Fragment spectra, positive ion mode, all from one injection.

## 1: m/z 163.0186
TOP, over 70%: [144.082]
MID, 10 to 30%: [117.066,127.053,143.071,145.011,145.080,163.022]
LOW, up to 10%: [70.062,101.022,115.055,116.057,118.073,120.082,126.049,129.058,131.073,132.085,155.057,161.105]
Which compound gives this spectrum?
Formula: undetermined. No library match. Observed at 74 s.

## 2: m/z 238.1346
TOP, over 70%: [238.134 [C15H16N3+ (precursor)]]
MID, 10 to 30%: [128.061,156.082 [C11H10N+]]
LOW, up to 10%: [95.061 [C5H7N2+],109.081,121.076 [C7H9N2+],129.069 [C10H9+],130.067,130.089,131.071,145.012,154.065 [C11H8N+],157.081,181.071,182.084,196.094,197.108 [C13H13N2+],198.987,199.995,209.096,222.103 [C14H12N3+],223.109]
Which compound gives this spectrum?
C15H16N3+; most likely C15H15N3 as [M+H]+. No structure assigned. Observed at 95 s.
Possible structures for C15H15N3 [M+H]+ (probability): 2,7-dimethylacridine-3,6-diamine, Cc1cc2cc3cc(C)c(N)cc3nc2cc1N (0.32); not listed (0.68)

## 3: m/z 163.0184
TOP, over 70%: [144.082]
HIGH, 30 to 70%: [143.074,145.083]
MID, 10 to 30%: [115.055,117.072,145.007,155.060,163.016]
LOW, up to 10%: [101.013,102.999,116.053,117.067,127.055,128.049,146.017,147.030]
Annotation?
Small ions: 128.049 C9H6N+. Formula: undetermined. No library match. Observed at 117 s.

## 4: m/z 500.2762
TOP, over 70%: [359.258 [C23H35O3+]]
HIGH, 30 to 70%: [360.259]
MID, 10 to 30%: [361.269,482.263,500.278 [C25H43NO7P+ (precursor)]]
LOW, up to 10%: [119.084,131.087,145.102 [C11H13+],149.062,157.100,159.123,169.097,173.134 [C13H17+],184.075,185.147,228.252,263.174,291.916,328.262,334.096,343.070,365.323]
What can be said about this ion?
Tentative composition C25H43NO7P+. Class: Glycerophospholipids. Observed at 414 s.

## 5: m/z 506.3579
TOP, over 70%: [506.359 [C26H53NO6P+ (precursor)]]
MID, 10 to 30%: [104.107 [C5H14NO+],125.002,184.074 [C5H15NO4P+],233.080,271.166 [C11H28O5P+],289.193 [C15H30O3P+],299.163 [C12H28O6P+]]
LOW, up to 10%: [160.992,212.170,217.157,229.082,233.155 [C15H21O2+],255.141,257.148,284.685,295.225,311.183,365.265,492.809,500.779,503.325]
Annotation?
C26H53NO6P+; most likely C26H52NO6P as [M+H]+. No structure assigned. This scan alone may not settle the call. Observed at 450 s.

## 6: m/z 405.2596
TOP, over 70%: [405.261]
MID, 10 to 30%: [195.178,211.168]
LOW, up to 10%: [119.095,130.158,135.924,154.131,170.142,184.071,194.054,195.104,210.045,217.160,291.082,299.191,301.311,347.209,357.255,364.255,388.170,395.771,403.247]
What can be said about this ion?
Neutral losses: CH4S to 357.255. Small ions: 130.158 C8H20N+. Formula: undetermined. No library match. Observed at 451 s.

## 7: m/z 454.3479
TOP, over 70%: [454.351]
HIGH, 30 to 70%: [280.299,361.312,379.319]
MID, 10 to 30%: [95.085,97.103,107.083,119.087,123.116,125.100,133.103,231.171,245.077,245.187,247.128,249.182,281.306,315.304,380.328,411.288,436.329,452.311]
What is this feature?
Neutral losses: C2H5NO2 to 379.319. Small ions: 119.087 C9H11+, 97.103 C7H13+. Formula: undetermined. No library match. Observed at 480 s.

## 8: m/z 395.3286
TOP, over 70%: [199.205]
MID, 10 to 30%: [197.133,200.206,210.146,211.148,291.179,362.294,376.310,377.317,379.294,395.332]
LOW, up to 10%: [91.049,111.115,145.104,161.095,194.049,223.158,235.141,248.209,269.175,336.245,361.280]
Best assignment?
Neutral losses: H2O to 377.317. Ranked ion formulas (unconfirmed): C23H43N2O3+ (score 0.69, explains 56%). Top candidate: [M+H]+ of C23H42N2O3. Assuming C23H43N2O3+: assigned ions: 379.294 C22H39N2O3+, 377.317 C23H41N2O2+, 211.148 C16H19+, 199.205 C13H27O+, 197.133 C15H17+, 161.095 C11H13O+. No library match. Observed at 534 s.

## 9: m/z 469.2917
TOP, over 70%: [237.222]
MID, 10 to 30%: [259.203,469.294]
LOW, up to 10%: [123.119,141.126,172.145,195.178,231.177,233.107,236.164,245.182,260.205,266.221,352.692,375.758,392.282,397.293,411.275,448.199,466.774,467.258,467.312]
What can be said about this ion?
Ranked ion formulas (unconfirmed): C24H41N2O7+ (score 0.11, explains 59%). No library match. Observed at 537 s.

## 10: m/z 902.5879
TOP, over 70%: [184.074]
HIGH, 30 to 70%: [463.300]
MID, 10 to 30%: [185.078,464.301,466.311,886.593,900.524,902.588 [C49H86NNaO10P+ (precursor)]]
LOW, up to 10%: [168.084,174.132,204.088 [C8H14NO5+],381.338 [C24H45O3+],459.338,489.393,843.518 [C46H77NaO10P+],844.222,884.573 [C49H84NNaO9P+],885.574,889.537]
Which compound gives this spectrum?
Tentative composition C49H86NNaO10P+. This ion alone may not settle the call. Observed at 605 s.

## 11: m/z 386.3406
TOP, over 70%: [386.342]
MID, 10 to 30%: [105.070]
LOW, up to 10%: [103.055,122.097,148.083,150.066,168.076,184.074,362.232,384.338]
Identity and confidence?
Small ions: 122.097 C8H12N+, 105.070 C8H9+, 103.055 C8H7+. Formula: undetermined. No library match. Observed at 611 s.

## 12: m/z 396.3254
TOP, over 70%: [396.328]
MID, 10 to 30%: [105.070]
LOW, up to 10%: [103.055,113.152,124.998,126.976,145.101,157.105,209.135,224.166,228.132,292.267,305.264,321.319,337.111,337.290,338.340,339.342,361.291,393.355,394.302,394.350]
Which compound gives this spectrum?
Neutral losses: H2O + NH3 to 361.291, C3H9NO2 to 305.264. Small ions: 105.070 C8H9+, 103.055 C8H7+. Formula: undetermined. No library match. Observed at 634 s.

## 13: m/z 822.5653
TOP, over 70%: [184.074 [C5H15NO4P+]]
MID, 10 to 30%: [804.556 [C46H79NO8P+]]
LOW, up to 10%: [98.984,124.997,168.079 [C5H15NO3P+],173.020,183.985,185.076,186.080,280.211,308.172,377.193,395.222,481.371,486.355,487.357,536.326,762.535,805.549,819.644,820.598,822.572 [C46H81NO9P+ (precursor)]]
Best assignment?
Probably PC 38:6;O, C46H80NO9P, as [M+H]+. Observed at 635 s.

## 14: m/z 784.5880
TOP, over 70%: [784.593 [C44H83NO8P+ (precursor)]]
MID, 10 to 30%: [184.075]
LOW, up to 10%: [122.096 [C8H12N+],146.984 [C4H4O4P+],305.134,333.138,613.438,674.402,768.509,782.548]
Annotation?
C44H83NO8P+; most likely C44H82NO8P as [M+H]+. No structure assigned. Observed at 692 s.

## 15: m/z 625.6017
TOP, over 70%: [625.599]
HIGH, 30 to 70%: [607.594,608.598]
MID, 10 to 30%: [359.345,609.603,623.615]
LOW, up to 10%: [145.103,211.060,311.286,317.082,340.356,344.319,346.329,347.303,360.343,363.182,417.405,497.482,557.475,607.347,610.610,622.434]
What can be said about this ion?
Neutral losses: H2O to 607.594. Ranked ion formulas (unconfirmed): C42H77N2O+ (score 0.62, explains 40%). Top candidate: [M+H]+ of C42H76N2O. Assuming C42H77N2O+: fragments: 607.594 C42H75N2+, 497.482 C34H61N2+, 359.345 C24H43N2+, 340.356 C22H46NO+. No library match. Observed at 700 s.

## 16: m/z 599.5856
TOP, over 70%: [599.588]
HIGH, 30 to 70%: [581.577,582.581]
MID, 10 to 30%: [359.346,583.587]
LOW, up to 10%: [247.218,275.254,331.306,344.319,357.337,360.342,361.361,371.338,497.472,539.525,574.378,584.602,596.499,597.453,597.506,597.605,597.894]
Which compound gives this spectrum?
Neutral losses: H2O to 581.577. Ranked ion formulas (unconfirmed): C40H75N2O+ (score 0.65, explains 44%). Top candidate: [M+H]+ of C40H74N2O. Assuming C40H75N2O+: peaks explained: 581.577 C40H73N2+, 497.472 C35H61O+, 361.361 C24H45N2+, 247.218 C16H27N2+. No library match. Observed at 720 s.

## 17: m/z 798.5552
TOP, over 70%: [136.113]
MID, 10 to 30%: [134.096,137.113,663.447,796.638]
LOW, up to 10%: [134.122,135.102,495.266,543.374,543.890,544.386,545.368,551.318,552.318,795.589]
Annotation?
Small ions: 136.113 C9H14N+, 134.096 C9H12N+. Formula: undetermined. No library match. Observed at 764 s.

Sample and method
Organism: Tunicata
Mass spectrometer: Bruker Maxis qTOF
Preparation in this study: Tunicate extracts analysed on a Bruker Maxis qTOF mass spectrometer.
Method: Bruker Maxis qTOF
Material: tunicate extract
Setting: South Africa marine collection
Title: South African Tunicate Collection
Tags: Tunicates
